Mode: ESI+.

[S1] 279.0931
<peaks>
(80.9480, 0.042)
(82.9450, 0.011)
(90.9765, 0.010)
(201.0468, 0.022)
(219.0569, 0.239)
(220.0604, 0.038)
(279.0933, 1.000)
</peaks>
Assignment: Best ion formula, uncertain: C18H16OP+. RT 250 s.

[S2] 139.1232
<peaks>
(56.9653, 0.052)
(70.0654, 0.091) <C4H8N+ (C4H7N lost)>
(70.9421, 0.010)
(72.0811, 0.025) <C4H10N+ (C4H5N lost)>
(72.9374, 0.021)
(74.0967, 0.207) <C4H12N+ (C4H3N lost)>
(81.0336, 0.016)
(81.0700, 0.015) <C6H9+ (C2H6N2 lost)>
(84.0808, 0.016) <C5H10N+ (C3H5N lost)>
(93.0700, 0.014) <C7H9+ (CH6N2 lost)>
(95.0605, 0.014) <C5H7N2+ (C3H8 lost)>
(96.0807, 0.033) <C6H10N+ (C2H5N lost)>
(97.0151, 0.010)
(97.0761, 0.088) <C5H9N2+ (C3H6 lost)>
(98.0965, 0.114) <C6H12N+ (C2H3N lost)>
(111.0918, 0.062) <C6H11N2+ (C2H4 lost)>
(111.9685, 0.039)
(112.0954, 0.012)
(112.0995, 0.022)
(112.9668, 0.014)
(113.9638, 0.058)
(114.0889, 0.015)
(116.9721, 0.049)
(121.0401, 0.013)
(122.0603, 0.017)
(124.0999, 0.011)
(124.1123, 0.022)
(139.1233, 1.000) <C8H15N2+ (precursor)>
</peaks>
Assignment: Best ion formula, uncertain: C8H15N2+. The call may need more than this one scan. RT 257 s.

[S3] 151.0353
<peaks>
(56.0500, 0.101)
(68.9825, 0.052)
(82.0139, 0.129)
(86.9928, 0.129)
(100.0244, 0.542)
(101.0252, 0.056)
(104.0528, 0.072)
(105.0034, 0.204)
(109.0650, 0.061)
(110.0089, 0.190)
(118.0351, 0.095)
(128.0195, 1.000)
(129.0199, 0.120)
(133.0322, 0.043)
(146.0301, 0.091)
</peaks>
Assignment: Reads as magnesium adduct ion (MgC5H7N2O2+). RT 243 s.

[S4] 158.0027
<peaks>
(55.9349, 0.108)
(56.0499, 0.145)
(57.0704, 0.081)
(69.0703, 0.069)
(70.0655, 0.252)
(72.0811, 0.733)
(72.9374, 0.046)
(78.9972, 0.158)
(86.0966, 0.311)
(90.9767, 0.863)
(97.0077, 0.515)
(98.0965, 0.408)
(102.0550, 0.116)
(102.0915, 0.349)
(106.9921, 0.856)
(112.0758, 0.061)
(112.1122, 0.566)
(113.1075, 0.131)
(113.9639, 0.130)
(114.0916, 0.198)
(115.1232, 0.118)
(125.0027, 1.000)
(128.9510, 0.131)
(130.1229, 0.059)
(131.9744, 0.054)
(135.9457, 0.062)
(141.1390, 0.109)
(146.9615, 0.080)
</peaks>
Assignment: Formula: undetermined. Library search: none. RT 254 s.

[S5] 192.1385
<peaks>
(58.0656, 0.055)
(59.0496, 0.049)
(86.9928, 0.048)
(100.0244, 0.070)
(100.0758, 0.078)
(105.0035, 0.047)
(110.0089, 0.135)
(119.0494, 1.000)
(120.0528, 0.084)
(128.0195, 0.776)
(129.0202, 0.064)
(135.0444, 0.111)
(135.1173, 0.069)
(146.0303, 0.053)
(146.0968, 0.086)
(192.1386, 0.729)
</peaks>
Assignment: The ion is C12H18NO+. RT 237 s.

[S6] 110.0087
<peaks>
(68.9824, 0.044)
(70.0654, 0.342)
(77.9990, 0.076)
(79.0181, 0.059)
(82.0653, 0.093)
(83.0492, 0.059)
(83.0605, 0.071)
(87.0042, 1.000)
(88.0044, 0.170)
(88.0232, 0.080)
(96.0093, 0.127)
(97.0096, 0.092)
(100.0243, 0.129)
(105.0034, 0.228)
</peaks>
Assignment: Reads as magnesium adduct ion (MgC3H4NO2+). RT 242 s.

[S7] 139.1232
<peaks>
(56.9653, 0.064)
(70.0654, 0.093) <C4H8N+ (C4H7N lost)>
(70.9420, 0.010)
(72.0811, 0.051) <C4H10N+ (C4H5N lost)>
(72.9374, 0.015)
(74.0967, 0.245) <C4H12N+ (C4H3N lost)>
(80.9480, 0.016)
(81.0700, 0.014) <C6H9+ (C2H6N2 lost)>
(84.0809, 0.015) <C5H10N+ (C3H5N lost)>
(94.0653, 0.011) <C6H8N+ (C2H7N lost)>
(96.0808, 0.036) <C6H10N+ (C2H5N lost)>
(97.0761, 0.091) <C5H9N2+ (C3H6 lost)>
(98.0965, 0.117) <C6H12N+ (C2H3N lost)>
(109.8670, 0.011)
(111.0918, 0.087) <C6H11N2+ (C2H4 lost)>
(111.9685, 0.044)
(112.0996, 0.025)
(113.9638, 0.067)
(114.0891, 0.013)
(116.9721, 0.030)
(118.9528, 0.011)
(121.0399, 0.024)
(122.0598, 0.014)
(124.1125, 0.021)
(125.1075, 0.018) <C7H13N2+ (CH2 lost)>
(131.9743, 0.020)
(139.1233, 1.000) <C8H15N2+ (precursor)>
</peaks>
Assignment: Best ion formula, uncertain: C8H15N2+. Possibly formed in the source. RT 236 s.

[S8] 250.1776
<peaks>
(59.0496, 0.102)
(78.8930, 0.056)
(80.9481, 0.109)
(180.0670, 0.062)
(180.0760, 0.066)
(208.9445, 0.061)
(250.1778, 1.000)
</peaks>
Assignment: The ion is C13H25NNaO2+. Another ion of the same compound would help confirm this. RT 253 s.

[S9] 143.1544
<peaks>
(70.0129, 0.062)
(72.0811, 0.376) <C4H10N+ (C4H9N lost)>
(79.0181, 0.384)
(84.9598, 0.343)
(85.0762, 0.089) <C4H9N2+ (C4H10 lost)>
(88.0232, 0.210)
(98.0602, 0.057)
(98.0965, 0.147) <C6H12N+ (C2H7N lost)>
(99.0442, 0.052)
(100.1121, 1.000) <C6H14N+ (C2H5N lost)>
(101.1156, 0.048)
(102.9704, 0.063)
(103.9557, 0.055)
(114.1154, 0.883)
(115.1187, 0.050)
(120.0239, 0.106)
(121.9664, 0.176)
(143.1546, 0.149) <C8H19N2+ (precursor)>
</peaks>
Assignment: Ion C8H19N2+, likely [M+H]+ of C8H18N2; structure open. RT 246 s.

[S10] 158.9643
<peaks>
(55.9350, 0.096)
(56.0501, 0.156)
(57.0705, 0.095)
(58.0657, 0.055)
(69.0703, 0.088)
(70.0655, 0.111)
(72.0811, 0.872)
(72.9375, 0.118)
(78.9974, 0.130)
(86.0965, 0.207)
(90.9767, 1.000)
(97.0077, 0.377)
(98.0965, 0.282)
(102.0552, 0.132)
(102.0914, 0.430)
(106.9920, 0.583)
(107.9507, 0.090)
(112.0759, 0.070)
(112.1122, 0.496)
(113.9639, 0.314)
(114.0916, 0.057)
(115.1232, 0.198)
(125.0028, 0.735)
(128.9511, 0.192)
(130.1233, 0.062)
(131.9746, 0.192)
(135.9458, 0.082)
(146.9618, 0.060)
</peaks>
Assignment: Neutral losses: HPO3 to 78.9974. Formula: undetermined. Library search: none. RT 252 s.

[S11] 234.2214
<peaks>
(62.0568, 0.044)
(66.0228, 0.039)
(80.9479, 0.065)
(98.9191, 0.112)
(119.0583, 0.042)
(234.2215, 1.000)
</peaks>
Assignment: Best ion formula, uncertain: C16H28N+. RT 257 s.

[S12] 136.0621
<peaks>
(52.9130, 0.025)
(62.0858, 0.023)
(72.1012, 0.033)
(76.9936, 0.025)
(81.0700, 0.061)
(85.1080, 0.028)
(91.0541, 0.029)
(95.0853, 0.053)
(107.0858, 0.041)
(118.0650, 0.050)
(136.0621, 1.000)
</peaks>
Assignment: Best ion formula, uncertain: C5H6N5+. This scan alone may not settle the call. RT 257 s.

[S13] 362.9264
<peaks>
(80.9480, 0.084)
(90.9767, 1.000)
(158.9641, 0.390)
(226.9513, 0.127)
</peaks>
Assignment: Reads as salt cluster ion (C5H5O10Na6+). RT 256 s.

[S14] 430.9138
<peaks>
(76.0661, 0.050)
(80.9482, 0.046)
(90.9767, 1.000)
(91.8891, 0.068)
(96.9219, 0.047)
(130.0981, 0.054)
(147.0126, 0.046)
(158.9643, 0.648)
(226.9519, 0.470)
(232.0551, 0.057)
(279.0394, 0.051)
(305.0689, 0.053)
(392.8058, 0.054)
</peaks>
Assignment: Reads as salt cluster ion (C6H6O12Na7+). RT 242 s.

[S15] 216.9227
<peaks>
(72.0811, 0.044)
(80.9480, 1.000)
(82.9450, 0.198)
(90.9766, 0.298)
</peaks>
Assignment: Reads as salt cluster ion (C2O2ClF3Na3+). RT 233 s.

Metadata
MS platform: Q Exactive
Run type: blank
Title: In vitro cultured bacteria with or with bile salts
Tags: Bile acids, Mono-culture
